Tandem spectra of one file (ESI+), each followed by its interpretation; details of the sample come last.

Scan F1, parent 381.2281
strong (>30%): 379.240 363.216 [C21H31O5+ (loss of H2O)] 193.123 [C12H17O2+ (loss of C9H16O4)]
medium (5-30%): 381.228 [C21H33O6+ precursor] 379.201 363.149 345.211 339.158 298.116 235.148 [C18H19+ (loss of C3H14O6)] 202.099 175.111 147.116 [C11H15+] 131.083
What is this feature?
Best ion formula, uncertain: C21H33O6+. This scan alone may not settle the call. tR 227 s.

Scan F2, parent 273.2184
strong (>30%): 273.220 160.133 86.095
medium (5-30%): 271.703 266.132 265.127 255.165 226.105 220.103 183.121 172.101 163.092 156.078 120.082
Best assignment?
Best ion formula, uncertain: C14H29N2O3+. This scan alone may not settle the call. tR 215 s.

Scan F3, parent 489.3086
strong (>30%): 489.310 [C26H41N4O5+ precursor] 487.345 487.268 486.309 374.244 [C21H32N3O3+ (loss of C5H9NO2)] 261.161 [C15H21N2O2+] 233.165 [C14H21N2O+] 229.155 [C11H21N2O3+] 120.080 [C8H10N+] 86.095 [C5H12N+]
medium (5-30%): 487.200 486.273 486.223 166.086 [C9H12NO2+]
Best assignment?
Best ion formula, uncertain: C26H41N4O5+. tR 219 s.

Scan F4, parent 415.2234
strong (>30%): 415.228 [C23H31N2O5+ precursor] 413.298 413.255 413.211
medium (5-30%): 397.191 395.287 391.090 267.174 [C19H23O+ (loss of C4H8N2O4)] 250.142 201.130 197.134 [C15H17+] 137.059 [C8H9O2+] 120.082 [C8H10N+] 86.093
Which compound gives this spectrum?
Likely formula C23H30N2O5 ([M+H]+, ion C23H31N2O5+). This scan alone may not settle the call. tR 199 s.

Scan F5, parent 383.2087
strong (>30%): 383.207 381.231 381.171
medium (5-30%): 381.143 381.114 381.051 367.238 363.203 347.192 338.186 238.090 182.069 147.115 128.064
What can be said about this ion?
Losses from the precursor: HF to 363.203, CH3NO to 338.186. No formula scored well. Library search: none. tR 199 s.

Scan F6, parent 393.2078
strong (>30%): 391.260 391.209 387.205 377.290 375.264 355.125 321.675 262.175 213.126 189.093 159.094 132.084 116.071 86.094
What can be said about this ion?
Low-mass fragments fit 116.071 C5H10NO2+. No formula scored well. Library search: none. tR 221 s.

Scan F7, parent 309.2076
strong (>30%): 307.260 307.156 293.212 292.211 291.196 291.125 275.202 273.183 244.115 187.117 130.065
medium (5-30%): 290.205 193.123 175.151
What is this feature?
Losses from the precursor: H2O to 291.196. No formula scored well. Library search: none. tR 212 s.

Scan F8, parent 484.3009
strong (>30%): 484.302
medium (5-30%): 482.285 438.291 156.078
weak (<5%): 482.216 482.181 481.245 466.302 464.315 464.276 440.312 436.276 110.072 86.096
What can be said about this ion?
Losses from the precursor: CO2 to 440.312. Low-mass fragments fit 86.096 C5H12N+. No formula scored well. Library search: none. tR 213 s.

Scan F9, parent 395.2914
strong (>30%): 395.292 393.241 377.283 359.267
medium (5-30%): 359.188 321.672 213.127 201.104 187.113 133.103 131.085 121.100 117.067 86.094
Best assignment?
Best ion formula, uncertain: C22H39N2O4+. This scan alone may not settle the call. tR 216 s.

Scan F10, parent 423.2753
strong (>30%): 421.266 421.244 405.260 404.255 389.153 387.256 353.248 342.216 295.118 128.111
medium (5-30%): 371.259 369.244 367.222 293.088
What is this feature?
Best ion formula, uncertain: C24H39O6+. This scan alone may not settle the call. tR 225 s.

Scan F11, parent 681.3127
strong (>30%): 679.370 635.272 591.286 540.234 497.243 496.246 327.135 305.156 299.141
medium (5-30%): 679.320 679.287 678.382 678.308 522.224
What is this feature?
Losses from the precursor: C2H6O to 635.272. No formula scored well. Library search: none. tR 199 s.

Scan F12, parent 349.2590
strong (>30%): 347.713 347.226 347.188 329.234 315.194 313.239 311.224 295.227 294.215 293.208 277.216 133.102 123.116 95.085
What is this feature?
Best ion formula, uncertain: C18H37O6+. tR 223 s.

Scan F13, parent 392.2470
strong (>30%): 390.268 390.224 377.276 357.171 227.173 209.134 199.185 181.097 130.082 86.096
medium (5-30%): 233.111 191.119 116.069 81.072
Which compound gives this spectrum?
Low-mass fragments fit 86.096 C5H12N+. Commonly read as 86.096 (leucine or isoleucine immonium), though other structures fit. No formula scored well. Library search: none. tR 197 s.

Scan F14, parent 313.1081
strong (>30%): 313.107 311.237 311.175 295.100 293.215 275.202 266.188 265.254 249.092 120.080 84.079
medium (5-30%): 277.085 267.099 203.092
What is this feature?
Losses from the precursor: 2 H2O to 277.085, CH2O2 + H2O to 249.092. No formula scored well. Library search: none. tR 208 s.

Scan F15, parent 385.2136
strong (>30%): 385.214 [C22H29N2O4+ precursor] 383.207 237.160 [C13H21N2O2+ (loss of C9H8O2)] 220.134 [C13H18NO2+ (loss of C9H11NO2)]
medium (5-30%): 383.285 369.221 349.203 339.159 [C21H23O4+ (loss of CH6N2)] 221.134 [C17H17+ (loss of C5H12N2O4)] 171.117 [C13H15+] 149.062 141.071 [C11H9+] 117.914 86.096 [C5H12N+]
What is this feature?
Best ion formula, uncertain: C22H29N2O4+. tR 214 s.

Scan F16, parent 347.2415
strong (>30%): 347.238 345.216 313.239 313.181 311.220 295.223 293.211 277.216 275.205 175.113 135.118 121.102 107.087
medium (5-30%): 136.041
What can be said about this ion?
Losses from the precursor: 2 H2O to 311.220, 3 H2O to 293.211. Low-mass fragments fit 135.118 C10H15+, 121.102 C9H13+. No formula scored well. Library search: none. tR 222 s.

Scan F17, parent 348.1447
strong (>30%): 313.107 [C18H17O5+ (loss of H2O + NH3)] 295.098 [C18H15O4+ (loss of 2 H2O + NH3)] 267.104 [C17H15O3+ (loss of CH7NO3)] 225.093 [C15H13O2+ (loss of C3H9NO4)]
medium (5-30%): 346.212 346.166 343.086 333.219 314.112 302.188 249.092 [C17H13O2+ (loss of CH9NO4)] 234.168 179.086 [C14H11+ (loss of C4H11NO6)] 125.075
Best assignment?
Best ion formula, uncertain: C18H22NO6+. tR 203 s.

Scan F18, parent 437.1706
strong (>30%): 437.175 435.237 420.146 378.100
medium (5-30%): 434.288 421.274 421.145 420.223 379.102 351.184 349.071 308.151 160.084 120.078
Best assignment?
Losses from the precursor: NH3 to 420.146, C3H9N to 378.100. No formula scored well. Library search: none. tR 209 s.

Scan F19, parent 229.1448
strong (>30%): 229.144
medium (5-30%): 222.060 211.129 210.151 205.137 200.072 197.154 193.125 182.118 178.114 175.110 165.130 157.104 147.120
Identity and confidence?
Composition C12H21O4+; not identified further. This scan alone may not settle the call. tR 202 s.

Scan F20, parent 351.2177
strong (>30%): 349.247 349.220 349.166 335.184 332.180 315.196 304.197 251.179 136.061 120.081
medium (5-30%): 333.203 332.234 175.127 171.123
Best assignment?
Losses from the precursor: 2 H2O to 315.196. Low-mass fragments fit 120.081 C8H10N+. Commonly read as 120.081 (phenylalanine immonium), though other structures fit. No formula scored well. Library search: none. tR 200 s.

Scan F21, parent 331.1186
strong (>30%): 313.109 [C18H17O5+ (loss of H2O)] 295.098 [C18H15O4+ (loss of 2 H2O)] 267.103 [C17H15O3+ (loss of CH2O2 + H2O)]
medium (5-30%): 329.189 314.110 313.179 296.100 293.224 285.113 [C17H17O4+ (loss of CH2O2)] 277.083 268.103 249.093 [C17H13O2+ (loss of CH6O4)] 225.092 [C15H13O2+ (loss of C3H6O4)] 221.097 [C16H13O+ (loss of C2H6O5)]
Best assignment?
Likely formula C18H18O6 ([M+H]+, ion C18H19O6+). tR 206 s.
Possible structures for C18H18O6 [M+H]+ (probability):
  O=C(O)CCc1ccc(O)c(-c2cc(CCC(=O)O)ccc2O)c1: 0.25
  O=C(O)CCc1ccc(Oc2cc(CCC(=O)O)ccc2O)cc1: 0.08
  other: 0.67

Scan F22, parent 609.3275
strong (>30%): 609.328 [C33H45N4O7+ precursor] 607.318 606.319 466.234 [C26H32N3O5+ (loss of C7H13NO2)] 359.162
medium (5-30%): 591.313 485.247 [C30H33N2O4+ (loss of C3H12N2O3)] 468.252 467.237 [C30H31N2O3+ (loss of C3H14N2O4)] 424.262 344.180 [C15H26N3O6+] 331.166 [C18H23N2O4+] 277.190 206.118 [C12H16NO2+]
Which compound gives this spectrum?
Likely formula C33H44N4O7 ([M+H]+, ion C33H45N4O7+). Likely class: Tetrapyrroles and derivatives. This scan alone may not settle the call. tR 229 s.

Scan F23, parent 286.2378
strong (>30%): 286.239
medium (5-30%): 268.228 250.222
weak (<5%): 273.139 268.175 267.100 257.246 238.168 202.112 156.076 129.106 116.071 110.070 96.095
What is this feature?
Best ion formula, uncertain: C16H32NO3+. tR 206 s.

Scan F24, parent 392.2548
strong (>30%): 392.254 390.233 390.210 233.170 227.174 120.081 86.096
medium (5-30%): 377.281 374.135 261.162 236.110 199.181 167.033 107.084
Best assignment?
Best ion formula, uncertain: C21H34N3O4+. tR 202 s.

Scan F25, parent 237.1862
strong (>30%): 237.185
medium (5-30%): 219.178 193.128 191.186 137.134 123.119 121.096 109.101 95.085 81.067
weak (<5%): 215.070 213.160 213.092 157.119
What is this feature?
Composition C15H25O2+; not identified further. tR 212 s.

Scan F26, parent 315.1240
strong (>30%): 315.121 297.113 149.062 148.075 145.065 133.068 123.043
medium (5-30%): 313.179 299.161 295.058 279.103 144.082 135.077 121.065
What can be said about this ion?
Losses from the precursor: H2O to 297.113, 2 H2O to 279.103. Low-mass fragments fit 144.082 C10H10N+. No formula scored well. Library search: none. tR 216 s.

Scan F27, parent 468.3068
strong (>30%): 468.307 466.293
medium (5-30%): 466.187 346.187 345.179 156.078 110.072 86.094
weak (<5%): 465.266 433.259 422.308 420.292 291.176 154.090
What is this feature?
Best ion formula, uncertain: C24H42N3O6+. This scan alone may not settle the call. tR 227 s.

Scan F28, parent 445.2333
strong (>30%): 445.233 [C24H33N2O6+ precursor] 250.146 [C14H20NO3+ (loss of C10H13NO3)] 137.060 [C8H9O2+]
medium (5-30%): 443.269 443.218 442.295 442.250 408.194 268.169 267.169 [C14H23N2O3+ (loss of C10H10O3)] 251.147 118.088 [C5H12NO2+] 97.065 [C6H9O+] 84.079
What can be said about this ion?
Best ion formula, uncertain: C24H33N2O6+. tR 206 s.
Possible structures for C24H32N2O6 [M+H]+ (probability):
  JBIR-94, COc1cc(CCC(=O)NCCCCNC(=O)CCc2ccc(O)c(OC)c2)ccc1O: 0.33
  other: 0.67

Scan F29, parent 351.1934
strong (>30%): 349.221 182.082 [C9H12NO3+ (loss of C9H15NO2)] 164.071 [C9H10NO2+ (loss of C9H17NO3)]
medium (5-30%): 349.093 295.235 281.195 277.188 219.118 [C17H15+ (loss of CH12N2O5)] 187.108 [C8H15N2O3+ (loss of C10H12O2)] 183.086 175.146 136.077 124.075 84.079
What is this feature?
Likely formula C18H26N2O5 ([M+H]+, ion C18H27N2O5+). This scan alone may not settle the call. tR 211 s.

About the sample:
Source: Mus musculus
Mass spectrometer: maXis
Extract: ethanol-water (9:1)
Time: 6 months
Health: NASH, CD8KO
Genotype: Cd8a knockout
Strain: C57Bl/6
Treatment: normal chow diet
Method: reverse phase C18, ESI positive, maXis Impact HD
Material: feces
Antibiotics: none
Project: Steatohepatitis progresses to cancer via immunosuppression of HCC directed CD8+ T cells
